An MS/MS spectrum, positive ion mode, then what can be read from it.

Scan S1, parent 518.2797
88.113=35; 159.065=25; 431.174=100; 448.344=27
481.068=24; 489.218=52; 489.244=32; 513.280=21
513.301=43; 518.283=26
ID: Ion formula probably C34H36N3O2+. Much of the strong signal is not assigned to this ion. RT 1.3 min.

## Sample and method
Run type: pooled QC
Dataset: Metabolomics Workbench ST000682 - GNPS - Retinal tissue knockout to study efflux of cholesterol (AGCA1/G1 double KO - TY and LysM cre) - part II
Accession: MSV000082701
